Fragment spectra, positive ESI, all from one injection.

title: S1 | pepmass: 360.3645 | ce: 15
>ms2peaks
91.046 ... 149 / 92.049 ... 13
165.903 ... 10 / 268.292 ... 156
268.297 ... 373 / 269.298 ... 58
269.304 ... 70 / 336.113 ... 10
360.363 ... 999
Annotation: Likely Cetalkonium, CCCCCCCCCCCCCCCC[N+](C)(C)Cc1ccccc1 or a close isomer (C25H46N, [M]+). Likely class: Benzene and substituted derivatives. A better scan would help confirm this. Retention 1.2 min.
Structure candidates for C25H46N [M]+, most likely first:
  Cetalkonium, CCCCCCCCCCCCCCCC[N+](C)(C)Cc1ccccc1 0.86
  none of these 0.14
Peak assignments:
  360.363 C25H46N+ (precursor)
  268.297 C18H38N+

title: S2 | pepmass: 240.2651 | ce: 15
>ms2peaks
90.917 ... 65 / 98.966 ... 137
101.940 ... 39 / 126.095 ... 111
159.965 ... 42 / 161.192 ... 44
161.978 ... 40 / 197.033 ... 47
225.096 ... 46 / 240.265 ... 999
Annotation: The ion is C16H34N+. May be an in-source fragment. Retention 1.2 min.

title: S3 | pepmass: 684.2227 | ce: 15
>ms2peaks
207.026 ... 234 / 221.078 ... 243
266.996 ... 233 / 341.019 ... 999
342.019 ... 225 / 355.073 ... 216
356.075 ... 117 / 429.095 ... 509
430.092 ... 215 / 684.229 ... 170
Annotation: Candidate ion formulas, none certain: C29H38N3O16+ 0.10. Retention 1.2 min.

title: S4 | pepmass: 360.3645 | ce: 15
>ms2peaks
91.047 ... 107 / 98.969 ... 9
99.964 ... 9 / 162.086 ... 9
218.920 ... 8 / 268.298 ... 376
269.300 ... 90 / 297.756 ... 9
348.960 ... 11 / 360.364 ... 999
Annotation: Likely Cetalkonium, CCCCCCCCCCCCCCCC[N+](C)(C)Cc1ccccc1 or a close isomer (C25H46N, [M]+). A better scan would help confirm this. Retention 1.2 min.
Structure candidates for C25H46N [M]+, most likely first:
  Cetalkonium, CCCCCCCCCCCCCCCC[N+](C)(C)Cc1ccccc1 0.86
  none of these 0.14
Peak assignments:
  360.364 C25H46N+ (precursor)
  268.298 C18H38N+

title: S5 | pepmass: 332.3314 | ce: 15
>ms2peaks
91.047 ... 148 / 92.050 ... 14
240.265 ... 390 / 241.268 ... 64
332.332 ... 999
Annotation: Best ion formula, uncertain: C23H42N+. A better scan would help confirm this. Retention 1.2 min.

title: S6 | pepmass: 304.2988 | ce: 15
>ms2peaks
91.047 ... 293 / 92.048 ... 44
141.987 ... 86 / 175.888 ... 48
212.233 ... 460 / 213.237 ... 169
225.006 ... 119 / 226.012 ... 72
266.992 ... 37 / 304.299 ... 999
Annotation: Best ion formula, uncertain: C21H38N+. Some main peaks are unassigned, so the spectrum may be mixed. Retention 1.2 min.

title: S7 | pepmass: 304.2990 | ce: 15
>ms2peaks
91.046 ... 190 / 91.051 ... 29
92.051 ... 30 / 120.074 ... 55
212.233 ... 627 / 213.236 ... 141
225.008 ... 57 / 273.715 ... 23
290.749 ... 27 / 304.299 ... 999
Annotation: The ion is C21H38N+. A better scan would help confirm this. Retention 1.2 min.

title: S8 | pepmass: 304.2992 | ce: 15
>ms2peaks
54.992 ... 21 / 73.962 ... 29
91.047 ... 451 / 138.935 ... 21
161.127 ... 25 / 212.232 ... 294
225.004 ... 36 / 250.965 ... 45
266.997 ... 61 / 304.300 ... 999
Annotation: The ion is C21H38N+. Retention 1.2 min.

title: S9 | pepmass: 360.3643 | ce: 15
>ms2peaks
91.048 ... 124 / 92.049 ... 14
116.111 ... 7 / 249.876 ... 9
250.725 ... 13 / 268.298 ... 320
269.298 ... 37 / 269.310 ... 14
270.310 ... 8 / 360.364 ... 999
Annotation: Likely Cetalkonium, CCCCCCCCCCCCCCCC[N+](C)(C)Cc1ccccc1 or a close isomer (C25H46N, [M]+). A better scan would help confirm this. Retention 1.2 min.
Structure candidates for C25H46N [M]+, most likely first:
  Cetalkonium, CCCCCCCCCCCCCCCC[N+](C)(C)Cc1ccccc1 0.90
  none of these 0.10
Peak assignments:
  360.364 C25H46N+ (precursor)
  268.298 C18H38N+

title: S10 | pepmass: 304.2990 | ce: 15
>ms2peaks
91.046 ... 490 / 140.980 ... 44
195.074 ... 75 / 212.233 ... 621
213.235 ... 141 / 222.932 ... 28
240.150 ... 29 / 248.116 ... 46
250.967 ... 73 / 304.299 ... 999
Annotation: The ion is C21H38N+. A better scan would help confirm this. Some main peaks are unassigned, so the spectrum may be mixed. Retention 1.2 min.

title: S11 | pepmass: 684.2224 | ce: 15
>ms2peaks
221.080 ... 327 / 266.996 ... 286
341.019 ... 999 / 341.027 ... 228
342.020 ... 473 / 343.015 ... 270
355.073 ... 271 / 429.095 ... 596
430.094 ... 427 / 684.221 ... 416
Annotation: Candidate ion formulas, none certain: C29H38N3O16+ 0.12. Retention 1.2 min.

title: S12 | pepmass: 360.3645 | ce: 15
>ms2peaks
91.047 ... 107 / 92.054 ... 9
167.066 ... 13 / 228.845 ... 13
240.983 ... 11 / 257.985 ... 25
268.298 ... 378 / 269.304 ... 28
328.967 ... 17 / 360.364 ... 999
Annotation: Likely Cetalkonium, CCCCCCCCCCCCCCCC[N+](C)(C)Cc1ccccc1 or a close isomer (C25H46N, [M]+). Likely class: Benzene and substituted derivatives. A better scan would help confirm this. Retention 1.2 min.
Structure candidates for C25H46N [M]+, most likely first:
  Cetalkonium, CCCCCCCCCCCCCCCC[N+](C)(C)Cc1ccccc1 0.89
  none of these 0.11
Peak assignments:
  360.364 C25H46N+ (precursor)
  268.298 C18H38N+

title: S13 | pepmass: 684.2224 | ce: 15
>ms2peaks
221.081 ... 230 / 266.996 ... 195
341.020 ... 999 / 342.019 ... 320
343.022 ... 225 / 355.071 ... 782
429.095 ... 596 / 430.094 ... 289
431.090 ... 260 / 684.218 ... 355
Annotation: Candidate ion formulas, none certain: C29H38N3O16+ 0.12. Retention 1.2 min.

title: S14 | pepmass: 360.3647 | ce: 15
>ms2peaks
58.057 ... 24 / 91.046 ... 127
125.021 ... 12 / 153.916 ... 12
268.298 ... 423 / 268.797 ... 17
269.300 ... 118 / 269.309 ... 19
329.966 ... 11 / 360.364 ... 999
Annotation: Likely Cetalkonium, CCCCCCCCCCCCCCCC[N+](C)(C)Cc1ccccc1 or a close isomer (C25H46N, [M]+). Likely class: Benzene and substituted derivatives. A better scan would help confirm this. Retention 1.2 min.
Structure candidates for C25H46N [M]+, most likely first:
  Cetalkonium, CCCCCCCCCCCCCCCC[N+](C)(C)Cc1ccccc1 0.89
  none of these 0.11
Peak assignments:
  360.364 C25H46N+ (precursor)
  268.298 C18H38N+

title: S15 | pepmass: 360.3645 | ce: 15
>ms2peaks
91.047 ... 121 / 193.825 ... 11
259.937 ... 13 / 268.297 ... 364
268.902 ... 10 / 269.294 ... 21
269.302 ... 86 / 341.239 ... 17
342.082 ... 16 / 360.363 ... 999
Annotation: Likely Cetalkonium, CCCCCCCCCCCCCCCC[N+](C)(C)Cc1ccccc1 or a close isomer (C25H46N, [M]+). Likely class: Benzene and substituted derivatives. A better scan would help confirm this. Retention 1.2 min.
Structure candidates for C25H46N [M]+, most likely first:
  Cetalkonium, CCCCCCCCCCCCCCCC[N+](C)(C)Cc1ccccc1 0.89
  none of these 0.11
Peak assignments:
  360.363 C25H46N+ (precursor)
  268.297 C18H38N+

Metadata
Instrument: Waters SYNAPT G2-S
